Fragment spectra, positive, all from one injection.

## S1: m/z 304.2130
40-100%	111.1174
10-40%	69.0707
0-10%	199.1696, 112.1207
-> Unassigned. The spectrum may be mixed. Retention 22.6 min. CE 30.

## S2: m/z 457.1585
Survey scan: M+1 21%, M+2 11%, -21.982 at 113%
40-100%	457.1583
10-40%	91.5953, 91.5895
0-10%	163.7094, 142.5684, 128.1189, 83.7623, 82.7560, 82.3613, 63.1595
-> Tentative composition C21H26N2NaO8+. Another ion of the same compound would help confirm this. Retention 22.6 min. CE 30.

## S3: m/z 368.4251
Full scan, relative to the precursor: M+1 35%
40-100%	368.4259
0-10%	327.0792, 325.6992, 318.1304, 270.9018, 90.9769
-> Tentative composition C25H54N+. Retention 22.8 min. CE 30.

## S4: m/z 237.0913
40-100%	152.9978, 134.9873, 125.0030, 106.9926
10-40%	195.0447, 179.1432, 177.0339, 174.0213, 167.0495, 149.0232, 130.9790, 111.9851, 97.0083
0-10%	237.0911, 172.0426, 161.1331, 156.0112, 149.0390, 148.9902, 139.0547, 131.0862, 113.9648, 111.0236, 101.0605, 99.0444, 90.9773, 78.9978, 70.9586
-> Unassigned. The spectrum may be mixed. Retention 23.7 min. CE 30.

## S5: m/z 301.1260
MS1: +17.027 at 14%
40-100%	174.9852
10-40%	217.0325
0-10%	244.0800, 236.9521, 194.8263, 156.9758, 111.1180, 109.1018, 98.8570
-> Candidate ion formulas, none certain: C12H22NaO7+ (score 0.31, explains 58%); C18H21O2S+ (score 0.21, explains 58%). Retention 23.7 min. CE 30.

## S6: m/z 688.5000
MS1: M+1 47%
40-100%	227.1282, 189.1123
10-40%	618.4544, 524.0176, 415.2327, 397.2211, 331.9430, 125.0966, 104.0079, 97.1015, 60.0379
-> Tentative composition C37H70NO10+. Retention 23.8 min. CE 30.
Annotated peaks: 415.2327 C21H35O8+ | 227.1282 C12H19O4+ | 189.1123 C9H17O4+ | 125.0966 C8H13O+ | 97.1015 C7H13+

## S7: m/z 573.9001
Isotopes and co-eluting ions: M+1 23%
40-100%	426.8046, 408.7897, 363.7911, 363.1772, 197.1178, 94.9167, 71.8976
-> Likely inorganic or metal-containing ion. Confidence 0.65. Retention 24.1 min. CE 30.

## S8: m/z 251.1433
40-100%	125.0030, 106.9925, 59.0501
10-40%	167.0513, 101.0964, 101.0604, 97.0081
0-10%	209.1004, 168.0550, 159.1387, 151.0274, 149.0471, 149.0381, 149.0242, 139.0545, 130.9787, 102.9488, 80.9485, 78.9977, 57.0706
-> No annotation. The spectrum may be mixed. Retention 24.4 min. CE 30.

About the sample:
Source given for the study: Reticulitermes speratus
Instrument: Q Exactive
Sample metadata: sex: male; tissue: Primary king midgut content; isolate: PKMC_MT548; organism: Reticulitermes speratus
Accession: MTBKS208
